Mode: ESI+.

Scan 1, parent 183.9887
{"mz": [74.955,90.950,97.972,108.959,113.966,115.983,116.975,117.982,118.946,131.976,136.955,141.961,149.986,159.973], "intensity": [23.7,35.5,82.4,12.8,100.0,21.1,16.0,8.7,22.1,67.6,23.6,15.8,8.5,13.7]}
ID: Likely inorganic or metal-containing ion. RT 129 s.

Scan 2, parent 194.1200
{"mz": [79.057,84.084,102.951,105.072,107.052,107.961,108.966,126.970,128.989,135.045,136.051,136.976,154.966,194.120], "intensity": [4.7,4.4,4.7,4.3,83.3,3.8,5.3,4.8,5.7,100.0,3.6,4.2,4.7,13.8], "annotation": ["","","","C8H9+ loss of C3H7NO2","","","","","","C8H7O2+ loss of C3H9N","","","","C11H16NO2+ (precursor)"]}
ID: The ion is C11H16NO2+. A better scan would help confirm this. RT 130 s.

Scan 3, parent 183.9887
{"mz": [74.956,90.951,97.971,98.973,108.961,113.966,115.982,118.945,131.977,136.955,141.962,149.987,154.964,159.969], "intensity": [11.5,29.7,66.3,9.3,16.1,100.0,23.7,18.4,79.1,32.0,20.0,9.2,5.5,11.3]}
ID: Likely inorganic or metal-containing ion. RT 130 s.

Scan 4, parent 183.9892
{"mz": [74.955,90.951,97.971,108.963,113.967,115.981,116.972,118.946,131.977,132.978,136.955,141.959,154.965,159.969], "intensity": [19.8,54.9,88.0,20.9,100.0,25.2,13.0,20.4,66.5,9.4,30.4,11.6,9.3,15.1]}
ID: Likely inorganic or metal-containing ion. RT 132 s.

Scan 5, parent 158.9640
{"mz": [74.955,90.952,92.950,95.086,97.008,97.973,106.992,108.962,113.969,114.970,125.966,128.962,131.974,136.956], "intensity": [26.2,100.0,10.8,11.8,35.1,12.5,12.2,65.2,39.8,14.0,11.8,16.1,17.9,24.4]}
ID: Likely inorganic or metal-containing ion. RT 132 s.

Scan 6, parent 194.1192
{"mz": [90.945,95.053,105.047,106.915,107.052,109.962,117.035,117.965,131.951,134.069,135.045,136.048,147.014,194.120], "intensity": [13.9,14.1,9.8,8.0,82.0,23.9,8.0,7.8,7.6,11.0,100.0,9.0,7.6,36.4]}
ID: Best ion formula, uncertain: C11H16NO2+. Some main peaks are unassigned, so the spectrum may be mixed. RT 133 s.

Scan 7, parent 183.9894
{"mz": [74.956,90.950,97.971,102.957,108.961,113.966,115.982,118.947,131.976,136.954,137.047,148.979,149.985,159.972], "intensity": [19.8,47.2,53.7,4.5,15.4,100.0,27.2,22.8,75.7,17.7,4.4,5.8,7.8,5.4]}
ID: Likely inorganic or metal-containing ion. RT 134 s.

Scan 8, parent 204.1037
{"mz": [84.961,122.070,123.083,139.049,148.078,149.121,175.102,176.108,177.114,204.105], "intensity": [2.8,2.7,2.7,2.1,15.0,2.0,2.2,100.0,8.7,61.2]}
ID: Neutral losses: CO to 176.108. Tentative formulas, best first: C12H14NO2+ 0.58. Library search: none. RT 134 s.

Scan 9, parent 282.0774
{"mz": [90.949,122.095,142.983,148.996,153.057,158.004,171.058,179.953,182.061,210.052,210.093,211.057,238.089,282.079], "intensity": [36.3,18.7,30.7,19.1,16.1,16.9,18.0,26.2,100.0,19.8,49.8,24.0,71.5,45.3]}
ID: Neutral losses: CO2 to 238.089. No confident formula. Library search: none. RT 134 s.

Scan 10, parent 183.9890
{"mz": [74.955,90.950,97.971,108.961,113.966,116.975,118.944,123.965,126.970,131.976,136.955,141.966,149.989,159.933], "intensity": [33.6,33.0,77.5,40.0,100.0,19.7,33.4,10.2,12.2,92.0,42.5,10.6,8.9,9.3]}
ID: Likely inorganic or metal-containing ion. RT 135 s.

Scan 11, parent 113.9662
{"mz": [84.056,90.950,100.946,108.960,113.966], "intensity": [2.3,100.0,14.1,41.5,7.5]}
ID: Reads as iron adduct ion (FeC2H4NO+). RT 135 s.

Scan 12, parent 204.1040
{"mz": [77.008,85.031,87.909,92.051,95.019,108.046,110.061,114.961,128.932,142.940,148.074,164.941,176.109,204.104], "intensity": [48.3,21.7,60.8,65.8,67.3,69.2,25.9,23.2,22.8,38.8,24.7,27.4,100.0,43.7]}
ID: Neutral losses: CO to 176.109. No confident formula. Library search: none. RT 138 s.

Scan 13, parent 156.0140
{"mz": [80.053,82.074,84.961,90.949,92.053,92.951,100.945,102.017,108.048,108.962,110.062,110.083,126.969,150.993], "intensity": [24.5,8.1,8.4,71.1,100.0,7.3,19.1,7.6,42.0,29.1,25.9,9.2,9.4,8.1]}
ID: Best ion formula, uncertain: C3H10NO2S2+. May be an in-source fragment. Some main peaks are unassigned, so the spectrum may be mixed. RT 141 s.

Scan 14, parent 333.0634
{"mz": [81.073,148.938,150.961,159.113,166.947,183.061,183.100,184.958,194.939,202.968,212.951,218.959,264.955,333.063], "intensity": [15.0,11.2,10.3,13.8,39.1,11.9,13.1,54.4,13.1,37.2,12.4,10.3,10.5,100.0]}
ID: Best ion formula, uncertain: C12H14N4NaO4S+. Another ion of the same compound would help confirm this. Some main peaks are unassigned, so the spectrum may be mixed. RT 145 s.

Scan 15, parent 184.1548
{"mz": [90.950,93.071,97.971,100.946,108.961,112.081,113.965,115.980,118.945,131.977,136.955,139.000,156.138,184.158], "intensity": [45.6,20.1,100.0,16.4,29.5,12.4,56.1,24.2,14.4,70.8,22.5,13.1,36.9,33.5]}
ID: Likely inorganic or metal-containing ion. RT 146 s.

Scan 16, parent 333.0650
{"mz": [95.086,105.076,111.081,114.933,166.952,167.941,171.011,184.956,186.090,196.936,202.966,247.014,285.099,303.106], "intensity": [18.3,18.1,16.0,33.1,32.3,17.1,25.7,39.2,23.4,16.3,48.1,16.3,100.0,16.5], "annotation": ["C7H11+","","C7H11O+","","C3N2NaO3S+","","","","C10H13NNaO+","","","C9H8N2NaO3S+ loss of C3H6N2O","C12H14N4NaO3+ loss of OS",""]}
ID: Tentatively Sulfadimethoxine, COc1cc(NS(=O)(=O)c2ccc(N)cc2)nc(OC)n1 or a related isomer (C12H14N4O4S, [M+Na]+). Another ion of the same compound would help confirm this. RT 146 s.

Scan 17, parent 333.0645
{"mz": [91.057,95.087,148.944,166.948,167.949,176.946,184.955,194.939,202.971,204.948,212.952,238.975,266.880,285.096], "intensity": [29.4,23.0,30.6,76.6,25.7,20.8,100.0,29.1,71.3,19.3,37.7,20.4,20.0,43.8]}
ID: The ion is C12H14N4NaO4S+. Another ion of the same compound would help confirm this. Some main peaks are unassigned, so the spectrum may be mixed. RT 150 s.

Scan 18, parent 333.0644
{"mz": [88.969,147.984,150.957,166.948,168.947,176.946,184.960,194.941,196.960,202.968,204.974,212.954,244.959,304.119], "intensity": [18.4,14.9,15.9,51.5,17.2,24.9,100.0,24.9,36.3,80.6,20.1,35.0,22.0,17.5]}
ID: The ion is C12H14N4NaO4S+. Another ion of the same compound would help confirm this. Some main peaks are unassigned, so the spectrum may be mixed. RT 151 s.

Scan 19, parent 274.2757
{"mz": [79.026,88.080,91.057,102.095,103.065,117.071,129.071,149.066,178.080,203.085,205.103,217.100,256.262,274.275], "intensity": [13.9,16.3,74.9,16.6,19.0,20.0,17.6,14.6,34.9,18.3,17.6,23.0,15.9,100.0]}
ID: Best ion formula, uncertain: C16H36NO2+. A better scan would help confirm this. Some main peaks are unassigned, so the spectrum may be mixed. RT 151 s.

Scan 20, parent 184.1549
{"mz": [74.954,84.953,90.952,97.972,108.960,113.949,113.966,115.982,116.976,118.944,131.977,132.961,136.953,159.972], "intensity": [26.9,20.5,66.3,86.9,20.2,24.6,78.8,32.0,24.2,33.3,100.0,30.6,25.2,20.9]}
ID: Likely inorganic or metal-containing ion. RT 152 s.

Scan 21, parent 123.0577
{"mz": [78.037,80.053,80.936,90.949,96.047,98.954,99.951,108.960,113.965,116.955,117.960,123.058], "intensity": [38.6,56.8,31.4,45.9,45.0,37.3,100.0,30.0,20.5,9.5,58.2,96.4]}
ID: Neutral losses: HCN to 96.047, CH3NO to 78.037. No confident formula. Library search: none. RT 153 s.

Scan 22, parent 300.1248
{"mz": [95.013,114.933,166.945,183.976,184.115,184.982,202.969,212.109,241.110,268.097,269.100,282.279,285.043,286.110], "intensity": [7.3,5.7,8.0,6.0,44.7,6.9,5.5,19.4,4.8,100.0,11.5,5.2,5.3,7.6], "annotation": ["C5H3O2+","","","","","","","C14H14NO+ loss of C3H4O3","","C16H14NO3+ loss of CH4O","","","","C16H16NO4+ loss of CH2"]}
ID: C17H18NO4+; most likely C17H17NO4 as [M+H]+. No structure assigned. RT 156 s.

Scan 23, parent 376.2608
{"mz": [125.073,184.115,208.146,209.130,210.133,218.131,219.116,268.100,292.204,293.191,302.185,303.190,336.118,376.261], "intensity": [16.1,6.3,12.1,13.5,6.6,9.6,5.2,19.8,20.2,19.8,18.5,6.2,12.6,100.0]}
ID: Best ion formula, uncertain: C21H34N3O3+. RT 158 s.

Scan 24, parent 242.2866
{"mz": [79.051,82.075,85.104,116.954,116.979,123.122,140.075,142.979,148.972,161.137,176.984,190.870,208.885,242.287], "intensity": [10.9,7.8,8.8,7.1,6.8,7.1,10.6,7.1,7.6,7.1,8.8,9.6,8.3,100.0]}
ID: Best ion formula, uncertain: C16H36N+. A better scan would help confirm this. RT 161 s.

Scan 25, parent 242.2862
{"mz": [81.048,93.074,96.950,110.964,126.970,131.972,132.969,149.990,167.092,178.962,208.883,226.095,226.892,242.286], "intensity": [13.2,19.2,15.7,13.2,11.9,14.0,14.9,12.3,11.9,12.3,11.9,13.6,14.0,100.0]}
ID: Best ion formula, uncertain: C16H36N+. A better scan would help confirm this. Some main peaks are unassigned, so the spectrum may be mixed. RT 164 s.

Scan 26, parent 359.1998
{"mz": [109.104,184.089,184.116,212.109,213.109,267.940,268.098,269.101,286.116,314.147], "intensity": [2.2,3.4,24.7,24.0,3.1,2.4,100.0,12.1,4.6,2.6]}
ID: The ion is C20H27N2O4+. A better scan would help confirm this. Some main peaks are unassigned, so the spectrum may be mixed. RT 165 s.

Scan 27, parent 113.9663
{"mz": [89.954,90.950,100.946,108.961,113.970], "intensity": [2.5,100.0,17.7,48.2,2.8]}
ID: Likely inorganic or metal-containing ion. A better scan would help confirm this. RT 199 s.

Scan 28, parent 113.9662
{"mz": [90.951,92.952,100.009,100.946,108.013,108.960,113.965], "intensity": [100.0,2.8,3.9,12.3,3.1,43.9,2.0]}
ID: Likely inorganic or metal-containing ion. A better scan would help confirm this. RT 202 s.

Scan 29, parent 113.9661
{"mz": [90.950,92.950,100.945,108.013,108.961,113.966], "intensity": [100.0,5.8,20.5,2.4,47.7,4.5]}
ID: Likely inorganic or metal-containing ion. A better scan would help confirm this. RT 266 s.

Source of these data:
MS platform: maXis
Preparation in this study: Tissue homogenized with a bead in 50% methanol (aqueous), then 3:1 dichloromethane:methanol (organic). Kinetex C8 column, water/acetonitrile with 0.1% formic acid, maXis Impact HD QTOF, positive mode, data-dependent MS/MS.
Study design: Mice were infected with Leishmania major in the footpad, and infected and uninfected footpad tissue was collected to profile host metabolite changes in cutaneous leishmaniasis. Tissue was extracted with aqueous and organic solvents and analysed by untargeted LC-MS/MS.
Run type: standard
Material: sulfamethazine, sulfadimethoxine, sulfachloropyridazine, coumarin-314, sulfamethizole, amitriptyline
Study: Molecular changes associated with cutaneous leishmaniasis
Tags: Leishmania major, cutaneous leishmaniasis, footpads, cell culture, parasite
